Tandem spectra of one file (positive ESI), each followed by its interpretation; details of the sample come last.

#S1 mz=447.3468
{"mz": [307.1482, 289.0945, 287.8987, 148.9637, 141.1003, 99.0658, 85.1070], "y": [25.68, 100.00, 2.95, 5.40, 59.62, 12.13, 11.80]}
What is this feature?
Best ion formula, uncertain: C28H47O4+. This scan alone may not settle the call. Much of the strong signal is not assigned to this ion. Observed at 46.9 min.

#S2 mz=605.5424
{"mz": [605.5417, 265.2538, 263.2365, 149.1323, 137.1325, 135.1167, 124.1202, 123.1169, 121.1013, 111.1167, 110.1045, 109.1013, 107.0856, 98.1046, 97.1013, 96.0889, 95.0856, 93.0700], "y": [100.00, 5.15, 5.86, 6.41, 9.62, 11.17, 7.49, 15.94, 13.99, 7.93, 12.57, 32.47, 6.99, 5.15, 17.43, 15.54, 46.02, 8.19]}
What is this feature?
By mass alone: 149.1323 C11H17+, 137.1325 C10H17+, 135.1167 C10H15+, 123.1169 C9H15+, 121.1013 C9H13+, 111.1167 C8H15+, 109.1013 C8H13+, 107.0856 C8H11+, 97.1013 C7H13+, 95.0856 C7H11+, 93.0700 C7H9+. Formula: undetermined. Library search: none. Observed at 46.9 min.

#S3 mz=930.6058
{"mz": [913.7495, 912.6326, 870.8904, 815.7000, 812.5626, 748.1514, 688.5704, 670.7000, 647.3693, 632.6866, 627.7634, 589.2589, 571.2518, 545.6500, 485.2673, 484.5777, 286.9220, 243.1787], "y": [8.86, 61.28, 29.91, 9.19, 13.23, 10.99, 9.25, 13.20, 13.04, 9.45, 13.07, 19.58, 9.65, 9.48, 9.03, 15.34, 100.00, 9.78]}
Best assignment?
Best ion formula, uncertain: C49H89NO13P+. This scan alone may not settle the call. Much of the strong signal is not assigned to this ion. Observed at 47.0 min.

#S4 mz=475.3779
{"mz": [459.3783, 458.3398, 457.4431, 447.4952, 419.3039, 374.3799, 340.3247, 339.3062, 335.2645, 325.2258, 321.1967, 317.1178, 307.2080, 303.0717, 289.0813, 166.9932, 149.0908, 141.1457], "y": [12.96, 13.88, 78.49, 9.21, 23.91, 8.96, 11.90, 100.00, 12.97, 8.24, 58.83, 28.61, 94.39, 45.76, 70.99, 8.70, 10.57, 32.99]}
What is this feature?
Best ion formula, uncertain: C30H51O4+. Much of the strong signal is not assigned to this ion. Observed at 47.0 min.

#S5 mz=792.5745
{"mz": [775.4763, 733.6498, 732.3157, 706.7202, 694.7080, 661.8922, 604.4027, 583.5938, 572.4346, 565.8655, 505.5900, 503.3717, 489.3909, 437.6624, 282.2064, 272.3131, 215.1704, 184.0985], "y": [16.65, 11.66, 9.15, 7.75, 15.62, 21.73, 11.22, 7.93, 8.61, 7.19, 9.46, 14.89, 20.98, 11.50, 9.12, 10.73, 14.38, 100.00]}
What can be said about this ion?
Best ion formula, uncertain: C42H83NO10P+. This scan alone may not settle the call. Observed at 47.0 min.

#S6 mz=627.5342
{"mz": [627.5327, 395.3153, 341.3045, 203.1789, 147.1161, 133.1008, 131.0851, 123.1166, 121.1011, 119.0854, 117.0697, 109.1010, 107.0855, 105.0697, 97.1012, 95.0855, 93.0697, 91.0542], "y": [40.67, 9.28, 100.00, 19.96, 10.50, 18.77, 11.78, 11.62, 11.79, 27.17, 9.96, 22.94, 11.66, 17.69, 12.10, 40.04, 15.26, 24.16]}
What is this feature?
Best ion formula, uncertain: C41H71O4+. Observed at 47.1 min.
Peaks:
627.5327 = precursor
395.3153 = C24H43O4+
341.3045 = C21H41O3+
203.1789 = C15H23+
147.1161 = C11H15+
133.1008 = C10H13+
131.0851 = C10H11+
123.1166 = C9H15+
121.1011 = C9H13+
119.0854 = C9H11+
117.0697 = C9H9+
109.1010 = C8H13+
107.0855 = C8H11+
105.0697 = C8H9+
97.1012 = C7H13+
95.0855 = C7H11+
93.0697 = C7H9+
91.0542 = C7H7+

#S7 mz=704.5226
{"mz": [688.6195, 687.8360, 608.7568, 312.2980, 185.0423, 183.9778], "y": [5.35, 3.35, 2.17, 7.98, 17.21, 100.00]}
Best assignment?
Best ion formula, uncertain: C38H75NO8P+. This scan alone may not settle the call. Observed at 47.1 min.

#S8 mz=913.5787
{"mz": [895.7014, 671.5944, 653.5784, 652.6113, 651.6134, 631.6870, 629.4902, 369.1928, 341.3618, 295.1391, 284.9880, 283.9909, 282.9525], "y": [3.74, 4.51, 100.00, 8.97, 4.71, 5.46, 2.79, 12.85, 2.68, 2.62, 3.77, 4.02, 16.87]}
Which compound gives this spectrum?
Tentatively the lipid PI 40:5 (C49H85O13P, [M+H]+). This scan alone may not settle the call. Observed at 47.1 min.
Peaks:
671.5944 = C44H79O4+

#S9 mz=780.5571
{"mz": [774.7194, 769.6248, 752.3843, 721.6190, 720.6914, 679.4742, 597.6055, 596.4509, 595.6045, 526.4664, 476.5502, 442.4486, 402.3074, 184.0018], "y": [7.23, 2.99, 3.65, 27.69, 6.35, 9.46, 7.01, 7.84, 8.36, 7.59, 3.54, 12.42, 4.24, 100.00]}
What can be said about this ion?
Best ion formula, uncertain: C44H79NO8P+. This scan alone may not settle the call. Observed at 47.2 min.

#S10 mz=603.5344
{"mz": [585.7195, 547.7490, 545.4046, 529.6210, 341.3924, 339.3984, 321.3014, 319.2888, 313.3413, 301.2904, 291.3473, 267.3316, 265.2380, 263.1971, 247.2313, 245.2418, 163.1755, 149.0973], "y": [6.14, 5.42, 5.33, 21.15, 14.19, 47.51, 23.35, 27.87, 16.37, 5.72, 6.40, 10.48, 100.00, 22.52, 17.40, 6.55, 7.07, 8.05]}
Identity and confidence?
The ion is C39H71O4+. This scan alone may not settle the call. Observed at 47.3 min.

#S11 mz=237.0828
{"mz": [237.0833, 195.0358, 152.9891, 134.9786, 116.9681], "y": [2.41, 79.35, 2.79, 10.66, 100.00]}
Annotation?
Likely calcium adduct ion: CaC8H21O3S+. Observed at 47.4 min.

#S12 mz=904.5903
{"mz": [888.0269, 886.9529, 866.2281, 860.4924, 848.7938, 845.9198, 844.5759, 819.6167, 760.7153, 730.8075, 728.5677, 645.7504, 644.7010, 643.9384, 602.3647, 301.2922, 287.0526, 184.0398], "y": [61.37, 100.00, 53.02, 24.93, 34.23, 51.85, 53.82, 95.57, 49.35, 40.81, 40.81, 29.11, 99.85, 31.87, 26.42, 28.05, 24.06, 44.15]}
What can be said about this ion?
Best ion formula, uncertain: C47H87NO13P+. Observed at 47.4 min.

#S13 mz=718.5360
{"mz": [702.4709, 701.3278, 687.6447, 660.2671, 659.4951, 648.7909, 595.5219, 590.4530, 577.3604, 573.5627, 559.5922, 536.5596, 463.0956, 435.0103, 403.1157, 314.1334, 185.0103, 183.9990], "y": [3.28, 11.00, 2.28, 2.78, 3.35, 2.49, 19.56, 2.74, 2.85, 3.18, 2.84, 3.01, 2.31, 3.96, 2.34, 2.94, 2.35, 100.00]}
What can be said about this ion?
Best ion formula, uncertain: C39H77NO8P+. This scan alone may not settle the call. Observed at 47.5 min.

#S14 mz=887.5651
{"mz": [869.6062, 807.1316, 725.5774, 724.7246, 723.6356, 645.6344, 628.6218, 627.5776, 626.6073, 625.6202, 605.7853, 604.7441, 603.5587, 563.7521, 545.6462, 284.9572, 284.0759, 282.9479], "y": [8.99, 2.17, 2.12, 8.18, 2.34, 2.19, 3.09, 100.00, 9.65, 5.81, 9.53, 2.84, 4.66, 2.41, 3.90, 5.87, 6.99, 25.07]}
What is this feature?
Best ion formula, uncertain: C45H85NaO13P+. This scan alone may not settle the call. Observed at 47.5 min.

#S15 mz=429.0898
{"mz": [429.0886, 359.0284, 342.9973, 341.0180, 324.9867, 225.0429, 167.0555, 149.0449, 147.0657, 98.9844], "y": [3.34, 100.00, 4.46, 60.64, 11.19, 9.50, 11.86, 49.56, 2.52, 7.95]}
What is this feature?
Reads as siloxane background ion. Observed at 47.5 min.

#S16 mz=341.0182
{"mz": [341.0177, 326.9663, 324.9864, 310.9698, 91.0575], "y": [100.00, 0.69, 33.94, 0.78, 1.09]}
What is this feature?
Candidate ion formulas, none certain: C14H14ClN2O2S2+ 0.37. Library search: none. Observed at 47.6 min.

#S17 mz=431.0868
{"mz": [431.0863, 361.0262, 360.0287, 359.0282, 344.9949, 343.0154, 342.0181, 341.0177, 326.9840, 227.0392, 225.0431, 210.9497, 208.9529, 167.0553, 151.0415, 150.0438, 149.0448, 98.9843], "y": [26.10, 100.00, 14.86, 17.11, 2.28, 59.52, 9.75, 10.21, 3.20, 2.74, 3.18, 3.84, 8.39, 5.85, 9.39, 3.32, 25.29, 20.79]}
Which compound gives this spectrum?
Reads as metal adduct ion. Observed at 47.6 min.

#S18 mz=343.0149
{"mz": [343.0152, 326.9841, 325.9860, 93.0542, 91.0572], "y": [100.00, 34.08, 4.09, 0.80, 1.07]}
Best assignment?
Candidate ion formulas, none certain: C13H12ClN2O5S+ 0.49. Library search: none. Observed at 47.7 min.

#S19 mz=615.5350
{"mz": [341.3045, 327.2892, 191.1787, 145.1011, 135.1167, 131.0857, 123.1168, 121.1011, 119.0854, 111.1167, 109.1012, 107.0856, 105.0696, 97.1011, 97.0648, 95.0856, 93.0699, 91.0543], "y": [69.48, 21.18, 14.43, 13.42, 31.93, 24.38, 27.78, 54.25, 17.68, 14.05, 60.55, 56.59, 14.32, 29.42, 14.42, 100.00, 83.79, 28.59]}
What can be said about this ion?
Best ion formula, uncertain: C40H71O4+. Likely class: Glycerolipids. Observed at 47.7 min.
Peaks:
341.3045 = C21H41O3+
327.2892 = C20H39O3+
191.1787 = C14H23+
145.1011 = C11H13+
135.1167 = C10H15+
131.0857 = C10H11+
123.1168 = C9H15+
121.1011 = C9H13+
119.0854 = C9H11+
111.1167 = C8H15+
109.1012 = C8H13+
107.0856 = C8H11+
105.0696 = C8H9+
97.1011 = C7H13+
97.0648 = C6H9O+
95.0856 = C7H11+
93.0699 = C7H9+
91.0543 = C7H7+

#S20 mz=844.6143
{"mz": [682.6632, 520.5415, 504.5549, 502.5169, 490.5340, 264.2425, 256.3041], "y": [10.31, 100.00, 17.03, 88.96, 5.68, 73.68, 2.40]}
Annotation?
The ion is C46H86NO12+. This scan alone may not settle the call. Observed at 47.8 min.

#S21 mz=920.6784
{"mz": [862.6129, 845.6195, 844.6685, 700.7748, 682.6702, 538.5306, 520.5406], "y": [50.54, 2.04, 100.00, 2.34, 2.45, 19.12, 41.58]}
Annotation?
Best ion formula, uncertain: C48H94N3O13+. This scan alone may not settle the call. Observed at 47.9 min.

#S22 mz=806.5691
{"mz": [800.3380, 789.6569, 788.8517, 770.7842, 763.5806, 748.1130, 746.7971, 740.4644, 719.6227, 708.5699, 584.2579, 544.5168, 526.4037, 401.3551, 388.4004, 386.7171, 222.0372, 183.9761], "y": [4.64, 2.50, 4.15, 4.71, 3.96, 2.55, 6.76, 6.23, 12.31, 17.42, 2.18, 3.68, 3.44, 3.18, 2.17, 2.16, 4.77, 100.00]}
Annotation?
Ion C46H81NO8P+, likely [M+H]+ of C46H80NO8P; structure open. Observed at 47.9 min.
Peaks:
708.5699 = C42H79NO5P+ (loss of C4H2O3)
222.0372 = C3H13NO8P+

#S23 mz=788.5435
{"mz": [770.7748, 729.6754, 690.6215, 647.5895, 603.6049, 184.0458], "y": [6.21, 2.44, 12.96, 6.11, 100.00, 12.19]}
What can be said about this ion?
Best ion formula, uncertain: C42H79NO10P+. Likely class: Glycerophospholipids. Observed at 48.2 min.
Peaks:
603.6049 = C41H79O2+
184.0458 = C4H10NO7+

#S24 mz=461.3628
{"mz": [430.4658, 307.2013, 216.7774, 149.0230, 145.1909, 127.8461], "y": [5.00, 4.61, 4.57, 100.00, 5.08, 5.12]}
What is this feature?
Best ion formula, uncertain: C29H49O4+. Likely class: Benzene and substituted derivatives. Observed at 48.3 min.
Peaks:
149.0230 = C8H5O3+
Possible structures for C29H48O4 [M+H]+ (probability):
1-O-decyl 2-O-undecyl benzene-1,2-dicarboxylate, CCCCCCCCCCCOC(=O)c1ccccc1C(=O)OCCCCCCCCCC, p=0.22
1-O-decyl 2-O-(9-methyldecyl) benzene-1,2-dicarboxylate, CCCCCCCCCCOC(=O)c1ccccc1C(=O)OCCCCCCCCC(C)C, p=0.09
2-O-(8-methylnonyl) 1-O-undecyl benzene-1,2-dicarboxylate, CCCCCCCCCCCOC(=O)c1ccccc1C(=O)OCCCCCCCC(C)C, p=0.05
CCCCCCCCCCCCCCOC(=O)c1ccccc1C(=O)OC(C)CCC(C)C, p=0.04
something else, p=0.60

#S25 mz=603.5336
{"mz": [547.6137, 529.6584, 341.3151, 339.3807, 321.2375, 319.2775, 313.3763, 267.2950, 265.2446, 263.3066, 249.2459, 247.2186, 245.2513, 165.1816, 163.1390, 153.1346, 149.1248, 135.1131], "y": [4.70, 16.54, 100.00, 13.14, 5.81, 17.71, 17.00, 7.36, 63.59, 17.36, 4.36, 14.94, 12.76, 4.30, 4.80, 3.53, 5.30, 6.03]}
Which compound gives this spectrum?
The ion is C39H71O4+. This scan alone may not settle the call. Observed at 48.4 min.

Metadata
Organism: Homo sapiens
Acquired on: LTQ Orbitrap Velos
Preparation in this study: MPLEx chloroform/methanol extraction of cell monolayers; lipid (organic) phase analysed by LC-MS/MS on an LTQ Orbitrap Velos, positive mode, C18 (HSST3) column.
This injection: material: cultured lung cells, lipid extract; strain: Calu-3; method: lipidomics LC-MS/MS, positive mode, C18 column, LTQ Orbitrap Velos; extract: MPLEx chloroform/methanol, organic phase (lipids); treatment: mock infection; time: 36 h
Study: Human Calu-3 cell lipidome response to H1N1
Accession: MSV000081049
